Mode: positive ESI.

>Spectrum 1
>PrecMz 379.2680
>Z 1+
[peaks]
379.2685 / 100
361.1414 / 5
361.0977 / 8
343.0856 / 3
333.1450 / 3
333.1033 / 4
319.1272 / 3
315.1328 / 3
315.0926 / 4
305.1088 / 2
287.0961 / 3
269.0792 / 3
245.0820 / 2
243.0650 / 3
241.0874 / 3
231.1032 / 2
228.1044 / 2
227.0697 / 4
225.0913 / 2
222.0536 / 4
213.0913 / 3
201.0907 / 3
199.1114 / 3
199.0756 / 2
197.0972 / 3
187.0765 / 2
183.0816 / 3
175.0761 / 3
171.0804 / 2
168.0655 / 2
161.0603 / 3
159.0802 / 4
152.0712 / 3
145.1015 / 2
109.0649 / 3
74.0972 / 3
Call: The ion is C18H36N4NaO3+. Another ion of the same compound would help confirm this. Observed at 1.7 min.

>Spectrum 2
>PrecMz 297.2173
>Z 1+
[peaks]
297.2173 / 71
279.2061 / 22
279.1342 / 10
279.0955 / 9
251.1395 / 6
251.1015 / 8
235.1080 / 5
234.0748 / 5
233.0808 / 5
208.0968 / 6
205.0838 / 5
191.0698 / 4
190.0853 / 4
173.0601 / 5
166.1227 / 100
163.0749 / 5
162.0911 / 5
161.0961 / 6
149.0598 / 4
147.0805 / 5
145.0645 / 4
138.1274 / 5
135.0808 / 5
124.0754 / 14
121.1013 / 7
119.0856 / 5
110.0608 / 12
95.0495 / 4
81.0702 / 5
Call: Tentative formulas, best first: C16H29N2O3+ (41% of fragment height). The first would be C16H28N2O3 as [M+H]+. Under C16H29N2O3+: peaks explained: 166.1227 C10H16NO+, 162.0911 C10H12NO+, 161.0961 C11H13O+, 149.0598 C9H9O2+, 147.0805 C10H11O+, 145.0645 C10H9O+, 138.1274 C9H16N+, 135.0808 C9H11O+, 124.0754 C7H10NO+, 121.1013 C9H13+, 119.0856 C9H11+, 110.0608 C6H8NO+, 95.0495 C6H7O+, 81.0702 C6H9+. Observed at 1.9 min.

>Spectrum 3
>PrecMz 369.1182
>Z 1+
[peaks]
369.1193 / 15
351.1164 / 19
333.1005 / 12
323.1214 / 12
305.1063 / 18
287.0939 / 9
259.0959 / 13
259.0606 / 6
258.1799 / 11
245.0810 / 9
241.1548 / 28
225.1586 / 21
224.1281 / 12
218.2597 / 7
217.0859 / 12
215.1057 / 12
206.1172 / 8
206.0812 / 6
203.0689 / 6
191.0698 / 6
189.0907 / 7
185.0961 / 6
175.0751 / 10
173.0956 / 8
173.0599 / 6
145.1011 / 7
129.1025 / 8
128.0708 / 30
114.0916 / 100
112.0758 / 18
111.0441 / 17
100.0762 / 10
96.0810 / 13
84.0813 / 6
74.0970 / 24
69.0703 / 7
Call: Best ion formula, uncertain: C17H21O9+. This spectrum alone may not be enough to confirm it. Much of the strong signal is not assigned to this ion. Observed at 2.0 min.

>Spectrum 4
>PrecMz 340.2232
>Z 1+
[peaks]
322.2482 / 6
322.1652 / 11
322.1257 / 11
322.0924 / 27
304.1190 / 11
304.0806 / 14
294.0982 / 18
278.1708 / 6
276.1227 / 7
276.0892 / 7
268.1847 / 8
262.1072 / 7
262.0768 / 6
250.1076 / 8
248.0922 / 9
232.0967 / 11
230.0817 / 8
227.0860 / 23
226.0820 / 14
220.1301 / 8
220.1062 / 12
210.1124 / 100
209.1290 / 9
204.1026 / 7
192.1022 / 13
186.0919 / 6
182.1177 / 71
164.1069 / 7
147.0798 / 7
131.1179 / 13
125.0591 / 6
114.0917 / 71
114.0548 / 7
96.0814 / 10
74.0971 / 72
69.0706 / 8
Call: C17H30N3O4+; most likely C17H29N3O4 as [M+H]+. No structure assigned. Estimated probability 0.81. Observed at 2.1 min.
Peaks:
226.0820: C9H12N3O4+
220.1301: C8H18N3O4+
210.1124: C11H16NO3+
209.1290: C11H17N2O2+
192.1022: C11H14NO2+
186.0919: C12H12NO+
182.1177: C10H16NO2+
164.1069: C10H14NO+
131.1179: C6H15N2O+
114.0917: C6H12NO+
114.0548: C5H8NO2+
96.0814: C6H10N+
74.0971: C4H12N+
69.0706: C5H9+

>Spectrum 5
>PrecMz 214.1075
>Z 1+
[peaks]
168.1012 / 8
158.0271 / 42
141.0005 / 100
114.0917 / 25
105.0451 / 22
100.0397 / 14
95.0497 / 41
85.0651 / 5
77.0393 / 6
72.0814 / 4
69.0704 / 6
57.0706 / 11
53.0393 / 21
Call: The ion is C10H16NO4+. This scan alone may not settle the call. Much of the strong signal is not assigned to this ion. Observed at 2.3 min.

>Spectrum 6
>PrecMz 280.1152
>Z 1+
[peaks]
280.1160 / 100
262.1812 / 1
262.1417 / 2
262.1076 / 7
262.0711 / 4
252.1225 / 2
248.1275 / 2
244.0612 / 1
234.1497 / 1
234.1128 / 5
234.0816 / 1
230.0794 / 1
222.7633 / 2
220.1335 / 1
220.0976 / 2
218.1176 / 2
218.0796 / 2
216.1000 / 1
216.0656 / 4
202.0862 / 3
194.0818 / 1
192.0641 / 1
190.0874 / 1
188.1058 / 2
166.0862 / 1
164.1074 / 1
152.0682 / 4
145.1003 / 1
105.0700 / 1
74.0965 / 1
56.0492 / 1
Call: Best ion formula, uncertain: C12H19NNaO5+. Another ion of the same compound would help confirm this. Observed at 2.3 min.

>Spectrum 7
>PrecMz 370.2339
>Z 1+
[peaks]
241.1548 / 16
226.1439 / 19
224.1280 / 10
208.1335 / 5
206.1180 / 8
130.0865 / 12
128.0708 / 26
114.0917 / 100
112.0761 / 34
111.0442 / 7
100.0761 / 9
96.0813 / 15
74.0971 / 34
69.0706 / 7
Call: Best ion formula, uncertain: C18H32N3O5+. Estimated probability 0.90. Observed at 2.7 min.
Peaks:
241.1548: C12H21N2O3+
226.1439: C12H20NO3+
224.1280: C12H18NO3+
208.1335: C12H18NO2+
206.1180: C12H16NO2+
130.0865: C6H12NO2+
128.0708: C6H10NO2+
114.0917: C6H12NO+
112.0761: C6H10NO+
111.0442: C6H7O2+
100.0761: C5H10NO+
96.0813: C6H10N+
74.0971: C4H12N+
69.0706: C5H9+

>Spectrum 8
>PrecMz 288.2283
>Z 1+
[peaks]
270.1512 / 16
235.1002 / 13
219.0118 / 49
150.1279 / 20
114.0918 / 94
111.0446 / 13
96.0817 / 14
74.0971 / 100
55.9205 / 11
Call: Fragments with one fitting formula: 150.1279 C10H16N+, 114.0918 C6H12NO+, 96.0817 C6H10N+, 74.0971 C4H12N+. Observed at 2.7 min.

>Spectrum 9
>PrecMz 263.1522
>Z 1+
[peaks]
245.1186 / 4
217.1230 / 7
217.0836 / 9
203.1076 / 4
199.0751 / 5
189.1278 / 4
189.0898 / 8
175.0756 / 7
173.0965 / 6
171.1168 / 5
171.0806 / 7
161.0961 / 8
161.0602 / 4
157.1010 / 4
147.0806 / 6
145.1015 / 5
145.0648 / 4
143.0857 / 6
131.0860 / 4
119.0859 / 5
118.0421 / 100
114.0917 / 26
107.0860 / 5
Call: Fragments with one fitting formula: 145.1015 C11H13+, 143.0857 C11H11+, 114.0917 C6H12NO+, 107.0860 C8H11+. Observed at 2.7 min.

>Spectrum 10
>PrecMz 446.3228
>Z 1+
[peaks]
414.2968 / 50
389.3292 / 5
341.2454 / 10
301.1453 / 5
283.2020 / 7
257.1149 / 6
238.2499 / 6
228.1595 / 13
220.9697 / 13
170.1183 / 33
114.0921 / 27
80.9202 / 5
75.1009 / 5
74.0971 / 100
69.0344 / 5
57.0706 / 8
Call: Neutral losses: CH4O to 414.2968. Fragments with one fitting formula: 170.1183 C9H16NO2+, 114.0921 C6H12NO+, 74.0971 C4H12N+, 57.0706 C4H9+. Tentative formulas, best first: C22H44N3O6+ (67% of fragment height). Observed at 2.9 min.

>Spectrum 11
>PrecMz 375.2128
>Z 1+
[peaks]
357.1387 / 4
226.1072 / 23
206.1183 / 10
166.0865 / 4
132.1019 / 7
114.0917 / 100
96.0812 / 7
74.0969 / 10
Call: Fragments with one fitting formula: 114.0917 C6H12NO+, 96.0812 C6H10N+, 74.0969 C4H12N+. Tentative formulas, best first: C17H31N2O7+ (53% of fragment height). Observed at 3.2 min.

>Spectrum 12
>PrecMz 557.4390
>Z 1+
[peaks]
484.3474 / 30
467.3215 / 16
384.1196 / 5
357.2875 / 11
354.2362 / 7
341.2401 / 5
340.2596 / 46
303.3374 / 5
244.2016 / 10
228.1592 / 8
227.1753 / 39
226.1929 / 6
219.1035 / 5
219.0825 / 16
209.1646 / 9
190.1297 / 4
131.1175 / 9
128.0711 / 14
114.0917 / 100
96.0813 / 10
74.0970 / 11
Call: Fragments with one fitting formula: 128.0711 C6H10NO2+, 114.0917 C6H12NO+, 96.0813 C6H10N+, 74.0970 C4H12N+. Observed at 3.2 min.

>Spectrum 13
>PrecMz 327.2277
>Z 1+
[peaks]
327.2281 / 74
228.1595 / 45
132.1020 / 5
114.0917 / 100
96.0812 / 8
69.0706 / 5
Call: Best ion formula, uncertain: C17H31N2O4+. Estimated probability 0.58. Observed at 3.4 min.
Peaks:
327.2281: C17H31N2O4+ precursor
228.1595: C12H22NO3+ (C5H9NO lost)
132.1020: C6H14NO2+
114.0917: C6H12NO+
96.0812: C6H10N+
69.0706: C5H9+

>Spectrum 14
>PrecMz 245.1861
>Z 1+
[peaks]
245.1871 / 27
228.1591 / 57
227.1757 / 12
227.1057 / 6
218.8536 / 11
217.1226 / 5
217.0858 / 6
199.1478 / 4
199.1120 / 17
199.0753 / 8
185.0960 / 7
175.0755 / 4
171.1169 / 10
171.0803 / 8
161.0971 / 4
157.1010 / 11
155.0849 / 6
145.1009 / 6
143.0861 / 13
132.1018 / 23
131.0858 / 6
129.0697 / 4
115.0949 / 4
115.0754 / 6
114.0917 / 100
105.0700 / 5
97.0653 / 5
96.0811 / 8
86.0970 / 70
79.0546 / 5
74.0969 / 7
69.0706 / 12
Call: C12H25N2O3+; most likely C12H24N2O3 as [M+H]+. No structure assigned. Estimated probability 0.82. Observed at 3.4 min.
Chance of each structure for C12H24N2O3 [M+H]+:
2-(6-aminohexanoylamino)-4-methylpentanoic acid, CC(C)CC(NC(=O)CCCCCN)C(=O)O 0.14
NCCCCCNC(=O)CCCCCC(=O)O (in silico) 0.04
N-(6-aminohexanoyl)-6-aminohexanoic acid, NCCCCCC(=O)NCCCCCC(=O)O 0.03
none of these 0.79
Peaks:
245.1871: C12H25N2O3+ precursor
227.1757: C12H23N2O2+ (H2O lost)
145.1009: C11H13+
132.1018: C6H14NO2+
131.0858: C10H11+
129.0697: C10H9+
115.0754: C6H11O2+
114.0917: C6H12NO+
105.0700: C8H9+
97.0653: C6H9O+
96.0811: C6H10N+
86.0970: C5H12N+
79.0546: C6H7+
74.0969: C4H12N+
69.0706: C5H9+

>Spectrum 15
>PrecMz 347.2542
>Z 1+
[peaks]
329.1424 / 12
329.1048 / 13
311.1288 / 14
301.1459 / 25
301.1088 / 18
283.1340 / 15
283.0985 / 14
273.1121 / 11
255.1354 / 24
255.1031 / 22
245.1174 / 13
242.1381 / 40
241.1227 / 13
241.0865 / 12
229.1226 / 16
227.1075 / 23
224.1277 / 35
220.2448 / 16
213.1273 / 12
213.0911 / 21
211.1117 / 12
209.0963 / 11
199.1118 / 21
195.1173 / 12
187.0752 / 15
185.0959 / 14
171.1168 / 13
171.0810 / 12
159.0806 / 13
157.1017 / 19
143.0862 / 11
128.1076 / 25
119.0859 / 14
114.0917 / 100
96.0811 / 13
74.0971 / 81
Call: Fragments with one fitting formula: 143.0862 C11H11+, 128.1076 C7H14NO+, 119.0859 C9H11+, 114.0917 C6H12NO+, 96.0811 C6H10N+, 74.0971 C4H12N+. Observed at 3.5 min.

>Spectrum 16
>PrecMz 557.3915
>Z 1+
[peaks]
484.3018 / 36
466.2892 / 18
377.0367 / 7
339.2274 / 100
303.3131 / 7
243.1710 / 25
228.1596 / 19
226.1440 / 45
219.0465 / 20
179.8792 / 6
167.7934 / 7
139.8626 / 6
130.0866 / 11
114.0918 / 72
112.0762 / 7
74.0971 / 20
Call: Fragments with one fitting formula: 130.0866 C6H12NO2+, 114.0918 C6H12NO+, 112.0762 C6H10NO+, 74.0971 C4H12N+. Tentative formulas, best first: C28H53N4O7+ (74% of fragment height). Observed at 3.9 min.

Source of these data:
Source given for the study: environmental samples
Acquired on: Q Exactive HF
Preparation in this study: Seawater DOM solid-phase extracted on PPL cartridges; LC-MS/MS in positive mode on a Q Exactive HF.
Setting: incubation experiment E2
Extract: PPL solid-phase extraction
Method: LC-MS/MS positive mode, Q Exactive HF
Material: seawater dissolved organic matter
Title: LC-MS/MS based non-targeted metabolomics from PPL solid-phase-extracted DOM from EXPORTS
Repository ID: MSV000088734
